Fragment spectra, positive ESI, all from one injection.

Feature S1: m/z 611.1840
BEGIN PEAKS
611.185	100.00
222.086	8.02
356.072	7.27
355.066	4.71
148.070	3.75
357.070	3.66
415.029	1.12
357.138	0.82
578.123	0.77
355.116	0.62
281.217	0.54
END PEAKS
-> Reads as siloxane background ion. This scan alone may not settle the call. Estimated probability 0.93. Eluted at 8.8 min.

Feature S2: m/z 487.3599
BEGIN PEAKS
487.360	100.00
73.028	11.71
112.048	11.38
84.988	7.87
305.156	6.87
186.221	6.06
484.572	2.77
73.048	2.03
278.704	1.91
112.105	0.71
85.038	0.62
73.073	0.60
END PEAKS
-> Best ion formula, uncertain: C25H52NaO7+. This scan alone may not settle the call. Estimated probability 0.72. Eluted at 8.8 min.
Possible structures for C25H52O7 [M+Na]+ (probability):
  CCCCCCCCCCCCCOCCOCCOCCOCCOCCOCCO (0.29)
  CC(C)CCCCCCCCCCOCCOCCOCCOCCOCCOCCO (0.03)
  something else (0.68)

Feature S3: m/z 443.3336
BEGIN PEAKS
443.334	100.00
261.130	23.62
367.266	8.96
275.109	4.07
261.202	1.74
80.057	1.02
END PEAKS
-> Best ion formula, uncertain: C23H48NaO6+. Likely class: Organooxygen compounds. Estimated probability 0.54. Eluted at 8.8 min.
Possible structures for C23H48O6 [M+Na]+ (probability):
  2-[2-[2-[2-(2-tridecoxyethoxy)ethoxy]ethoxy]ethoxy]ethanol, CCCCCCCCCCCCCOCCOCCOCCOCCOCCO (0.28)
  something else (0.72)

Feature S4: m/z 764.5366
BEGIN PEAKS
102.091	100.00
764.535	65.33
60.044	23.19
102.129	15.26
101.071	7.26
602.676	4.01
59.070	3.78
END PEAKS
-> Low-mass fragments fit 101.071 C4H9N2O+, 60.044 C2H6NO+. No formula scored well. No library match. Eluted at 8.8 min.

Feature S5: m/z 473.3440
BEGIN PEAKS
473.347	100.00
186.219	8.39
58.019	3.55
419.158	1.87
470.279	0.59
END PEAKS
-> Best ion formula, uncertain: C24H50NaO7+. This scan alone may not settle the call. Eluted at 8.9 min.

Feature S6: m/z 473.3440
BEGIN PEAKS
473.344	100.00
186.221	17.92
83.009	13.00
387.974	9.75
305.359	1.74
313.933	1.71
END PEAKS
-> Best ion formula, uncertain: C24H50NaO7+. This scan alone may not settle the call. Eluted at 8.9 min.

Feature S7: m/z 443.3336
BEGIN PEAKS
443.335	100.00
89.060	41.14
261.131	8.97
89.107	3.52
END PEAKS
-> Best ion formula, uncertain: C23H48NaO6+. This scan alone may not settle the call. Estimated probability 0.76. Eluted at 9.0 min.
Possible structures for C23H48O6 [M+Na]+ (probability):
  2-[2-[2-[2-(2-tridecoxyethoxy)ethoxy]ethoxy]ethoxy]ethanol, CCCCCCCCCCCCCOCCOCCOCCOCCOCCO (0.20)
  CC(C)CCCCCCCCCCOCCOCCOCCOCCOCCO (0.03)
  something else (0.77)

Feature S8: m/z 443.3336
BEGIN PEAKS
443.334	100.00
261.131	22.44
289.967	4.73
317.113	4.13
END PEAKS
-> Best ion formula, uncertain: C23H48NaO6+. Likely class: Organooxygen compounds. Estimated probability 0.78. Eluted at 9.0 min.
Possible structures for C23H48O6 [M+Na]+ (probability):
  2-[2-[2-[2-(2-tridecoxyethoxy)ethoxy]ethoxy]ethoxy]ethanol, CCCCCCCCCCCCCOCCOCCOCCOCCOCCO (0.28)
  CC(C)CCCCCCCCCCOCCOCCOCCOCCOCCO (0.04)
  something else (0.68)

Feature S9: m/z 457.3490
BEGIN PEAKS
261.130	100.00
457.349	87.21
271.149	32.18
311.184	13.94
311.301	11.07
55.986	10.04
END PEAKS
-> Best ion formula, uncertain: C24H50NaO6+. Estimated probability 0.52. Eluted at 9.0 min.
Possible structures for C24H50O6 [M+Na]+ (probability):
  CCCCCCCCCCCCCCOCCOCCOCCOCCOCCO (0.44)
  something else (0.56)

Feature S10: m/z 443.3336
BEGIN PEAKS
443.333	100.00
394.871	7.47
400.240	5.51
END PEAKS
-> Best ion formula, uncertain: C23H48NaO6+. This scan alone may not settle the call. Eluted at 9.1 min.

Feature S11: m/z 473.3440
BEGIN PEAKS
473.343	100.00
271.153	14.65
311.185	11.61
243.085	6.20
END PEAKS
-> Best ion formula, uncertain: C24H50NaO7+. This scan alone may not settle the call. Eluted at 9.1 min.

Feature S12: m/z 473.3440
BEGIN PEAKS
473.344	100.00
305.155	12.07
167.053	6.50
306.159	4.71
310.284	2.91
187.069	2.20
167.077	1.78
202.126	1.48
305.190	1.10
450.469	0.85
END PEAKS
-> Best ion formula, uncertain: C24H50NaO7+. This scan alone may not settle the call. Eluted at 9.1 min.

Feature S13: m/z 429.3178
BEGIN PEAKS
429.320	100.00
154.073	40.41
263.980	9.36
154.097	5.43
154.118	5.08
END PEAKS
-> Best ion formula, uncertain: C22H46NaO6+. This scan alone may not settle the call. Eluted at 9.1 min.

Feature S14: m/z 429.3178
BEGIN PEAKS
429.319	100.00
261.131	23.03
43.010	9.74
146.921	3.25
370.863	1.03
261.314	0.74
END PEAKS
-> Best ion formula, uncertain: C22H46NaO6+. Estimated probability 0.86. Eluted at 9.2 min.

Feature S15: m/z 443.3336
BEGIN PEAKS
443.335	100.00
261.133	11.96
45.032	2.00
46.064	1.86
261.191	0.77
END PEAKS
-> Best ion formula, uncertain: C23H48NaO6+. This scan alone may not settle the call. Eluted at 9.2 min.

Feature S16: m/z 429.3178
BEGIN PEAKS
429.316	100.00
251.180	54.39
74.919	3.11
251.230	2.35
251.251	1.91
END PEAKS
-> Best ion formula, uncertain: C22H46NaO6+. This scan alone may not settle the call. Eluted at 9.2 min.

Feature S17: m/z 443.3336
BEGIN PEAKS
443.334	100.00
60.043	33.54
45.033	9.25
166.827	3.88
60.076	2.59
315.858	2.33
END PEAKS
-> Best ion formula, uncertain: C23H48NaO6+. This scan alone may not settle the call. Eluted at 9.3 min.

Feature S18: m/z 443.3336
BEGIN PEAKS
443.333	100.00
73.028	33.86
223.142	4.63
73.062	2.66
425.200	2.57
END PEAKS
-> Best ion formula, uncertain: C23H48NaO6+. This scan alone may not settle the call. Estimated probability 0.70. Eluted at 9.3 min.
Possible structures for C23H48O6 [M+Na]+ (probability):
  2-[2-[2-[2-(2-tridecoxyethoxy)ethoxy]ethoxy]ethoxy]ethanol, CCCCCCCCCCCCCOCCOCCOCCOCCOCCO (0.11)
  CC(C)CCCCCCCCCCOCCOCCOCCOCCOCCO (0.04)
  something else (0.85)

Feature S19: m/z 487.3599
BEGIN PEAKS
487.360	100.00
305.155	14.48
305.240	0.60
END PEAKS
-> Likely formula C25H52O7 ([M+Na]+, ion C25H52NaO7+). Likely class: Organooxygen compounds. Estimated probability 0.72. Eluted at 9.3 min.
Possible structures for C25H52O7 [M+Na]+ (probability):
  CCCCCCCCCCCCCOCCOCCOCCOCCOCCOCCO (0.11)
  CC(C)CCCCCCCCCCOCCOCCOCCOCCOCCOCCO (0.03)
  something else (0.86)

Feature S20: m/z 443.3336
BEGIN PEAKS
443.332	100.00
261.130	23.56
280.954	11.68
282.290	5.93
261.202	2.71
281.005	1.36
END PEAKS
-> Best ion formula, uncertain: C23H48NaO6+. Estimated probability 0.52. Eluted at 9.4 min.
Possible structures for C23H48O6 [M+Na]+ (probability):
  2-[2-[2-[2-(2-tridecoxyethoxy)ethoxy]ethoxy]ethoxy]ethanol, CCCCCCCCCCCCCOCCOCCOCCOCCOCCO (0.28)
  something else (0.72)

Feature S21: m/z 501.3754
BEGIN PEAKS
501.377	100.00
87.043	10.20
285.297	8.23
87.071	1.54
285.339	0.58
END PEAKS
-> Best ion formula, uncertain: C26H54NaO7+. This scan alone may not settle the call. Estimated probability 0.73. Eluted at 9.4 min.
Possible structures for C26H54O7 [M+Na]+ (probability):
  3,6,9,12,15,18-Hexaoxadotriacontan-1-ol, CCCCCCCCCCCCCCOCCOCCOCCOCCOCCOCCO (0.34)
  something else (0.66)

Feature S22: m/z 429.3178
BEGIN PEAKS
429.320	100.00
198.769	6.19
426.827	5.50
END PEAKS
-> Best ion formula, uncertain: C22H46NaO6+. This scan alone may not settle the call. Eluted at 9.4 min.

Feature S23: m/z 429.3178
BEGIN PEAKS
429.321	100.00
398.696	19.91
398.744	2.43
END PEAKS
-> Best ion formula, uncertain: C22H46NaO6+. This scan alone may not settle the call. Eluted at 9.6 min.

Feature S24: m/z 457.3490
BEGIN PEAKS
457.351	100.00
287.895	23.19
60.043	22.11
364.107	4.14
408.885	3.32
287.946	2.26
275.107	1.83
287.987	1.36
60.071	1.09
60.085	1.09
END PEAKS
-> Best ion formula, uncertain: C24H50NaO6+. This scan alone may not settle the call. Eluted at 9.7 min.

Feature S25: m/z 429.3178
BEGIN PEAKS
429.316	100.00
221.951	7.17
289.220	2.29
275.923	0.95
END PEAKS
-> Best ion formula, uncertain: C22H46NaO6+. This scan alone may not settle the call. Eluted at 9.7 min.

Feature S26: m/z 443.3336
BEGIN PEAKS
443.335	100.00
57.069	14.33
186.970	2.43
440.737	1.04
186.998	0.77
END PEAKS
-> Best ion formula, uncertain: C23H48NaO6+. This scan alone may not settle the call. Estimated probability 0.80. Eluted at 9.7 min.
Possible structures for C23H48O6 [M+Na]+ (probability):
  2-[2-[2-[2-(2-tridecoxyethoxy)ethoxy]ethoxy]ethoxy]ethanol, CCCCCCCCCCCCCOCCOCCOCCOCCOCCO (0.21)
  CC(C)CCCCCCCCCCOCCOCCOCCOCCOCCO (0.04)
  something else (0.75)

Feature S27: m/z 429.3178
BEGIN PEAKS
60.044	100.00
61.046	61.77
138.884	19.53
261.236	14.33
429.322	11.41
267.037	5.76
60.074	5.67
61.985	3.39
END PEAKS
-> Best ion formula, uncertain: C22H46NaO6+. This scan alone may not settle the call. Some main peaks are unassigned, so the spectrum may be mixed. Eluted at 9.7 min.

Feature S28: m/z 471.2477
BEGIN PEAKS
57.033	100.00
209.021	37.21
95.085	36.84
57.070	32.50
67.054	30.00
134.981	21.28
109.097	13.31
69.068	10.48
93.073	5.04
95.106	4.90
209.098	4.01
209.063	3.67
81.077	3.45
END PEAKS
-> Likely formula C22H41O7P ([M+Na]+, ion C22H41NaO7P+). Likely class: Glycerophospholipids. This scan alone may not settle the call. Estimated probability 0.88. Eluted at 9.8 min.
Possible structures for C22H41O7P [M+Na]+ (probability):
  CCCCCC=CCC=CCCCCCCCC(=O)OCC(O)COP(=O)(O)OC (0.37)
  CCCCCC=CCC=CCCCCCCCC(=O)OC(CO)COP(=O)(O)OC (in silico) (0.04)
  something else (0.59)

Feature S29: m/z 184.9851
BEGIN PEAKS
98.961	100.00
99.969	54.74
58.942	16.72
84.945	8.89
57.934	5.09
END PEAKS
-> Reads as inorganic or metal-containing ion. Estimated probability 0.80. Eluted at 9.8 min.

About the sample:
Organism or sample type: Thapsia garganica
Preparation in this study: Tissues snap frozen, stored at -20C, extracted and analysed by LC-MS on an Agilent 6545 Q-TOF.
Study: Thapsia Chemical Defense
Accession: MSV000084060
